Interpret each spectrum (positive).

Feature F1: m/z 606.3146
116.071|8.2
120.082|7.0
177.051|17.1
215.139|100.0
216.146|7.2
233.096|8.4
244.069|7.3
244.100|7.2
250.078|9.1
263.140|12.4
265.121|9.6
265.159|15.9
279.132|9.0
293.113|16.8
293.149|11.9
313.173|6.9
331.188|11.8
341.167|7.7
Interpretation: Tentative composition C29H44N5O9+. This scan alone may not settle the call. (p = 0.71). RT 3.5 min.
Ranked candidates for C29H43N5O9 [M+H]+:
  CC(C)C(NC(=O)C1CCCN1C(=O)C(NC(=O)C(CCC(=O)O)NC(=O)C(N)Cc1ccc(O)cc1)C(C)C)C(=O)O (in silico) (0.11)
  something else (0.89)
Annotated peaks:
  116.071 C5H10NO2+
  177.051 C5H9N2O5+
  215.139 C10H19N2O3+
  216.146 C8H18N5O2+
  233.096 C17H13O+
  250.078 C6H12N5O6+
  265.121 C18H17O2+
  265.159 C19H21O+
  293.113 C14H17N2O5+
  293.149 C15H21N2O4+
  331.188 C18H25N3O3+•

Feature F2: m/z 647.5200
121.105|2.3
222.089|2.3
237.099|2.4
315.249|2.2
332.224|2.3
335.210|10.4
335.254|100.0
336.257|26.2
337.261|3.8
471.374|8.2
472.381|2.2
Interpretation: Composition C38H72NaO6+; not identified further. This scan alone may not settle the call. (p = 0.92). RT 7.9 min.
Annotated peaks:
  335.254 C19H36NaO3+

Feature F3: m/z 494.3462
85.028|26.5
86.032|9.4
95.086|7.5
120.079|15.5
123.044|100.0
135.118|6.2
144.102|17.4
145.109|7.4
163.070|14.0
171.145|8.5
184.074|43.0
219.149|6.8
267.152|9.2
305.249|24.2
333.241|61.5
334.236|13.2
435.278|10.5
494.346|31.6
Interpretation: By mass alone: 144.102 C7H14NO2+, 123.044 C7H7O2+, 85.028 C4H5O2+. RT 6.2 min.

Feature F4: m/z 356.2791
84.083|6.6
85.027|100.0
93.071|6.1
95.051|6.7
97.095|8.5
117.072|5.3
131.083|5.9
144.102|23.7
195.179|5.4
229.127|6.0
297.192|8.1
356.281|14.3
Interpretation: Composition C20H38NO4+; not identified further. This scan alone may not settle the call. RT 6.2 min.

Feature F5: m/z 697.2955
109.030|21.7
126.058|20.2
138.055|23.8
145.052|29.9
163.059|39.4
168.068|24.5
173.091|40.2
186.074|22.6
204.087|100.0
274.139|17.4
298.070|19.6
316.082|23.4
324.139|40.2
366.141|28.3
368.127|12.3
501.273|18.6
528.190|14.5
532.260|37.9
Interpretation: By mass alone: 173.091 C7H13N2O3+, 138.055 C7H8NO2+. RT 2.6 min.

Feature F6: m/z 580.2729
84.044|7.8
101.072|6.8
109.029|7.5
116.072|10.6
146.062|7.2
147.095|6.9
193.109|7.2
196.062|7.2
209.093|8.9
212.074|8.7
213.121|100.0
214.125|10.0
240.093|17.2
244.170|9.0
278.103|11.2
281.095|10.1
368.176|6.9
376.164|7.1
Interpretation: By mass alone: 109.029 C6H5O2+, 84.044 C4H6NO+. RT 2.6 min.

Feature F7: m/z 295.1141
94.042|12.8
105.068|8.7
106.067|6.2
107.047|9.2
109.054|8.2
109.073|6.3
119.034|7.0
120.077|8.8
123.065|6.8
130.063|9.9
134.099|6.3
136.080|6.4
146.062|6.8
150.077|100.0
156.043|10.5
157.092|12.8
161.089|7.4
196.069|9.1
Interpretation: Tentative composition C11H15N6O4+. (p = 0.57). RT 2.9 min.
Annotated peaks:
  94.042 C6H6O+•
  119.034 C4H7O4+
  120.077 C3H10N3O2+
  123.065 C4H11O4+
  150.077 C6H8N5+

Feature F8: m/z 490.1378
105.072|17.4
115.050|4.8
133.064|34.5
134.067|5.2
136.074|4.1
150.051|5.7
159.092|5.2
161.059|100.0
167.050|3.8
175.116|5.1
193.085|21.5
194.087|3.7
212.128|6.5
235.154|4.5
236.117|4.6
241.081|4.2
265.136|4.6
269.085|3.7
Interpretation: By mass alone: 159.092 C10H11N2+. Tentative formulas, best first: C21H24N5O7S+, score 0.12. RT 2.7 min.

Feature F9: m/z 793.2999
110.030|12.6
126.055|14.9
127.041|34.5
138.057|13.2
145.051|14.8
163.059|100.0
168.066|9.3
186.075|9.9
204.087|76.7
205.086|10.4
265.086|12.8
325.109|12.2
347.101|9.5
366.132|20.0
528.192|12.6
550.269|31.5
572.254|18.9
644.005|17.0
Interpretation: By mass alone: 145.051 C7H5N4+, 126.055 C6H8NO2+. RT 1.3 min.

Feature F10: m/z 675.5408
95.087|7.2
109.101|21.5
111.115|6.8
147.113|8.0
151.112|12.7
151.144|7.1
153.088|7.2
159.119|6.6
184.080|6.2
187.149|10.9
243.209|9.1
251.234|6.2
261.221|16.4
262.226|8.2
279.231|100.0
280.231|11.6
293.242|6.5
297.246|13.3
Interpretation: Tentative composition C37H76N2O6P+. This scan alone may not settle the call. (p = 0.79). RT 7.5 min.
Annotated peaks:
  109.101 C8H13+
  147.113 C6H15N2O2+
  151.112 C10H15O+
  261.221 C18H29O+
  279.231 C18H31O2+

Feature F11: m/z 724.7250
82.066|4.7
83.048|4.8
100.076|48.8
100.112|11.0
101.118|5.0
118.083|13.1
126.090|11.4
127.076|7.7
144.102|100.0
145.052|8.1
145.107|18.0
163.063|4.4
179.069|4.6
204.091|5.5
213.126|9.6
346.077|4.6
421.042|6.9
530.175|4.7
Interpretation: By mass alone: 144.102 C7H14NO2+, 100.112 C6H14N+. RT 3.0 min.

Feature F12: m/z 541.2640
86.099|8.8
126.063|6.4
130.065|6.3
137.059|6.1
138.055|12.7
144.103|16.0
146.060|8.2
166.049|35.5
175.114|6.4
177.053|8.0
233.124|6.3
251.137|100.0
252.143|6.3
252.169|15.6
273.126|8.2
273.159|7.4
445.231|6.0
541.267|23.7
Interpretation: By mass alone: 138.055 C7H8NO2+, 130.065 C9H8N+. RT 4.1 min.

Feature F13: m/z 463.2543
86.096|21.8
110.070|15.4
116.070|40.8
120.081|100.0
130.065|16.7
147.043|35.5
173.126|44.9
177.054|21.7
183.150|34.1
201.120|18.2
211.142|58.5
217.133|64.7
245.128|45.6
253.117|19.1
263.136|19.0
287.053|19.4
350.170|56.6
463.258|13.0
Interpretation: Tentative composition C23H35N4O6+. Class: Polypeptides. (p = 0.78). RT 4.0 min.
Ranked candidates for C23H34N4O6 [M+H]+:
  CCC(C)C(NC(=O)C1CCCN1C(=O)C(N)Cc1ccccc1)C(=O)NC(CO)C(=O)O (0.14)
  CC(C)CC(N)C(=O)N1CCCC1C(=O)NC(Cc1ccccc1)C(=O)NC(CO)C(=O)O (in silico) (0.03)
  CCC(C)C(N)C(=O)N1CCCC1C(=O)NC(Cc1ccccc1)C(=O)NC(CO)C(=O)O (in silico) (0.03)
  something else (0.80)
Annotated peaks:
  86.096 C5H12N+
  116.070 C5H10NO2+
  120.081 C8H10N+
  130.065 C9H8N+
  147.043 C7H5N3O+•
  177.054 C10H9O3+
  217.133 C13H17N2O+
  245.128 C14H17N2O2+
  253.117 C12H17N2O4+
  350.170 C17H24N3O5+
  463.258 C23H35N4O6+ (precursor)

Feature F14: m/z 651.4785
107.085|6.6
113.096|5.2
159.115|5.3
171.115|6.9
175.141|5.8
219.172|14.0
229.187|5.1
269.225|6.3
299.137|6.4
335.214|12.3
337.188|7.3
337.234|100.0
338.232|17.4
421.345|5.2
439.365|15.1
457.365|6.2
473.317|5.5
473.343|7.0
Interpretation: By mass alone: 113.096 C7H13O+, 107.085 C8H11+. RT 5.8 min.

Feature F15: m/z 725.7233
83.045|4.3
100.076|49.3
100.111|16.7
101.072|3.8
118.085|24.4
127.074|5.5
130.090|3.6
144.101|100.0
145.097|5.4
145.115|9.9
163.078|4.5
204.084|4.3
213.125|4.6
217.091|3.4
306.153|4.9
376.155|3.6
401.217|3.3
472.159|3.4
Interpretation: By mass alone: 145.097 C6H13N2O2+, 144.101 C7H14NO2+, 100.111 C6H14N+, 100.076 C5H10NO+. RT 3.0 min.

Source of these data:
Species: Mus musculus
Instrument: maXis
Sample metadata: background: antibiotic treated (ampicillin, vancomycin, neomycin, metronidazole); method: C18 reverse phase, ESI positive, maXis Impact HD; treatment: gavage of phenylalanocholic, leucocholic and tyrosocholic acid mix; material: feces; extract: methanol-water (7:3); health: healthy
Title: Antibiotic Mice All Tissue
Tags: Antibiotics, Bile Acids, Mice tissue
MassIVE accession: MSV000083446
